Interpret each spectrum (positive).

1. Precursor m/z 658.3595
110.0612 : 14
133.0992 : 7
161.1321 : 7 = C12H17+
163.1505 : 8
201.1644 : 10 = C15H21+
215.1778 : 21
255.1773 : 7
309.2565 : 18 = C23H33+
310.2565 : 7
327.2694 : 57 = C23H35O+
328.2715 : 22
337.2521 : 32 = C24H33O+
355.2634 : 100 = C24H35O2+
356.2659 : 11
357.2689 : 7
373.2751 : 45 = C24H37O3+
374.2816 : 8
482.3255 : 62 = C30H44NO4+ (loss of C6H8O6)
483.2752 : 8 = C29H39O6+ (loss of C7H13NO4)
483.3314 : 20
484.3349 : 9
485.2948 : 10
Best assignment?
Likely formula C36H51NO10 ([M+H]+, ion C36H52NO10+). Estimated probability 0.75. tR 5.6 min.
Structure candidates for C36H51NO10 [M+H]+, most likely first: CC(CCC(=O)Nc1ccc(OC2OC(C(=O)O)C(O)C(O)C2O)cc1)C1CCC2C3CCC4CC(O)CCC4(C)C3CC(=O)C12C (in silico), p=0.17; other, p=0.83

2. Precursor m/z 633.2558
190.0855 : 5 = C11H12NO2+
205.0975 : 10 = C11H13N2O2+
255.1125 : 12 = C15H15N2O2+
283.1073 : 4
285.1246 : 6
286.1304 : 9
299.1393 : 100 = C17H19N2O3+
300.1417 : 23
301.1201 : 11 = C19H15N3O+•
317.1123 : 5 = C16H17N2O5+
326.1281 : 5 = C21H16N3O+
327.1340 : 10 = C18H19N2O4+
328.1374 : 4
383.1602 : 4
399.1581 : 4
411.1546 : 5 = C22H23N2O6+
427.1483 : 12 = C22H23N2O7+
428.1537 : 4
429.1651 : 15 = C22H25N2O7+
430.1689 : 4
515.2308 : 5
633.2550 : 59 = precursor
What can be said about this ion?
Ion formula probably C33H37N4O9+. Estimated probability 0.66. tR 5.7 min.

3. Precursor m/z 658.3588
110.0606 : 18 = C6H8NO+
145.1015 : 15 = C11H13+
147.1159 : 19 = C11H15+
245.1535 : 9 = C16H21O2+
307.2412 : 13 = C23H31+
309.2579 : 100 = C23H33+
310.2612 : 21
325.2521 : 99 = C23H33O+
326.2562 : 26
335.2375 : 10 = C24H31O+
337.2534 : 34 = C24H33O+
353.2467 : 33 = C24H33O2+
354.2497 : 9
355.2627 : 71 = C24H35O2+
356.2655 : 21
371.2576 : 85 = C24H35O3+
372.2624 : 20
373.2740 : 31 = C24H37O3+
480.3094 : 83 = C30H42NO4+ (loss of C6H10O6)
481.3150 : 29
482.3268 : 52 = C30H44NO4+ (loss of C6H8O6)
483.3317 : 18
What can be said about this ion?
Ion formula probably C36H52NO10+. This scan alone may not settle the call. Estimated probability 0.72. tR 5.8 min.
Structure candidates for C36H51NO10 [M+H]+, most likely first: CC(CCC(=O)Nc1ccc(OC2OC(C(=O)O)C(O)C(O)C2O)cc1)C1CCC2C3CCC4CC(O)CCC4(C)C3CC(=O)C12C (in silico), p=0.11; other, p=0.89

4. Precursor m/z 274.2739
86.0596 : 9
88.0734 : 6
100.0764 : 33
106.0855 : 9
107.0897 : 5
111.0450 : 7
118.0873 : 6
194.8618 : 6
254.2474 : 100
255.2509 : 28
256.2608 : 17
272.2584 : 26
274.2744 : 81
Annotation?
Ion formula C16H36NO2+; adduct and structure open. tR 5.9 min.

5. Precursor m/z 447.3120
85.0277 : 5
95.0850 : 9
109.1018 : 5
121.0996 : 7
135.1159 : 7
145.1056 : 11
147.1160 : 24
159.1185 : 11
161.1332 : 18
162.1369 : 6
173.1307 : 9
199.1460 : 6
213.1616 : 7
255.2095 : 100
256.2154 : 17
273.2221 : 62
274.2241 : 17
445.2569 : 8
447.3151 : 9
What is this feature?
Low-mass fragments fit 147.1160 C11H15+, 109.1018 C8H13+, 95.0850 C7H11+, 85.0277 C4H5O2+. Formula: undetermined. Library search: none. tR 7.3 min.

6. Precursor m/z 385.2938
297.2792 : 11 = C19H37O2+ (loss of C3H4O3)
355.2125 : 5
373.2263 : 4
385.2924 : 100 = precursor
Annotation?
Ion formula probably C22H41O5+. Estimated probability 0.51. tR 7.9 min.
Structure candidates for C22H42O6 [M+H-H2O]+, most likely first: Span 40, CCCCCCCCCCCCCCCC(=O)OCC(O)C1OCC(O)C1O, p=0.29; other, p=0.71

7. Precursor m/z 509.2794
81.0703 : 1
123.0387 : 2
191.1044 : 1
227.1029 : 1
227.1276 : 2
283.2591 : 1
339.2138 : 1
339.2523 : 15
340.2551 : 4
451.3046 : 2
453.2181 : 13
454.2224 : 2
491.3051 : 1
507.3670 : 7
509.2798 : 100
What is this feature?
Ion formula probably C29H43NaO4P+. This ion alone may not settle the call. tR 8.2 min.

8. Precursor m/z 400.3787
95.0852 : 3
311.2943 : 100 = C20H39O2+ (loss of C4H11NO)
311.3542 : 2
312.2982 : 26
400.3800 : 9 = precursor
What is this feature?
Ion formula probably C24H50NO3+. Estimated probability 0.86. tR 8.2 min.
Structure candidates for C24H50NO3 [M]+, most likely first: 2-hydroxyethyl-dimethyl-(2-octadecanoyloxyethyl)azanium, CCCCCCCCCCCCCCCCCC(=O)OCC[N+](C)(C)CCO, p=0.45; other, p=0.55

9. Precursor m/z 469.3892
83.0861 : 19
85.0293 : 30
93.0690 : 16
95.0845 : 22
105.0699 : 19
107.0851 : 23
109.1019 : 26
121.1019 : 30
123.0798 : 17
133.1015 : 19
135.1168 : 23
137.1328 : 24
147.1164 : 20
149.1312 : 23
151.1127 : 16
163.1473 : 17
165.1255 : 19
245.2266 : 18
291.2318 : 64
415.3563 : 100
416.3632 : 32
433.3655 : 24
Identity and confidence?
Neutral losses: 3 H2O to 415.3563. Ranked ion formulas (unconfirmed): C28H53O5+, score 0.62. If right, neutral C28H52O5, [M+H]+. If C28H53O5+: peaks explained: 433.3655 C28H49O3+, 415.3563 C28H47O2+, 245.2266 C18H29+, 163.1473 C12H19+, 147.1164 C11H15+, 137.1328 C10H17+, 135.1168 C10H15+, 133.1015 C10H13+, 123.0798 C8H11O+, 121.1019 C9H13+, 109.1019 C8H13+, 107.0851 C8H11+, 105.0699 C8H9+, 95.0845 C7H11+, 93.0690 C7H9+, 85.0293 C4H5O2+, 83.0861 C6H11+. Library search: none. tR 8.9 min.

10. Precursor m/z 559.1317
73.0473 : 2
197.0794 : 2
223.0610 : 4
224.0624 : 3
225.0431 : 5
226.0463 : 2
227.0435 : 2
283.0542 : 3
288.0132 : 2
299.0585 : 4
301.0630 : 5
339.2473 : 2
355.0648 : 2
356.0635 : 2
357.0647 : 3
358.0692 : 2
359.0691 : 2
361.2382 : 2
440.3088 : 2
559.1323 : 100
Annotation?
Likely siloxane background ion. This scan alone may not settle the call. Estimated probability 0.93. tR 9.0 min.

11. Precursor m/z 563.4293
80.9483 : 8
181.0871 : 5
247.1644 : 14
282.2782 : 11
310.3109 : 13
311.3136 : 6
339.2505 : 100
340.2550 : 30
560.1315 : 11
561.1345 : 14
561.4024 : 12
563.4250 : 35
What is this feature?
Ion formula probably C32H60NaO6+. This scan alone may not settle the call. tR 9.1 min.

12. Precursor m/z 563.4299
177.0928 : 3
209.0787 : 3
247.1670 : 5 = C14H24NaO2+
267.2687 : 3
282.2788 : 13
283.1850 : 8
299.3060 : 3
310.3145 : 9
311.3087 : 3
339.2503 : 100 = C18H36NaO4+
340.2540 : 14
560.1368 : 3
561.1286 : 9
561.4089 : 5
563.4312 : 29 = precursor
Annotation?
Ion formula probably C32H60NaO6+. This scan alone may not settle the call. Estimated probability 0.57. tR 9.1 min.

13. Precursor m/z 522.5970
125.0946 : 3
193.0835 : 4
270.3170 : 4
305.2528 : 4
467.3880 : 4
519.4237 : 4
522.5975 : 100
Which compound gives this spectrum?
Ion formula probably C36H76N+. tR 9.2 min.

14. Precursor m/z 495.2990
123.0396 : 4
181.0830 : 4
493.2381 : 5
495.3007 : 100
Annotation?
Ion formula C29H45NaO3P+; adduct and structure open. This ion alone may not settle the call. tR 9.8 min.

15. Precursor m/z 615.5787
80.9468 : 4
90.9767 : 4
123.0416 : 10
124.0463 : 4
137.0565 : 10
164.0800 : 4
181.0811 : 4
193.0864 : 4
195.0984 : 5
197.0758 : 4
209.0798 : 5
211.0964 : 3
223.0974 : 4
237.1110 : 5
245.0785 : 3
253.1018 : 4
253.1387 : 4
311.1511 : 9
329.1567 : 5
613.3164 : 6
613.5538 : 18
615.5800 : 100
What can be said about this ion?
Ion formula C38H76N2NaO2+; adduct and structure open. This ion alone may not settle the call. tR 11.7 min.

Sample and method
Organism: Homo sapiens
Mass spectrometer: maXis
Study design: Untargeted metabolomics of human fecal and plasma samples, a subset of two larger datasets, matched between the two sample types.
Preparation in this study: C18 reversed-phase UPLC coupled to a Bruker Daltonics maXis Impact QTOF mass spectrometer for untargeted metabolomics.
Method: C18 RP-UPLC, Bruker maXis Impact
Title: ONR Fecal match - ONR Plasma match
Repository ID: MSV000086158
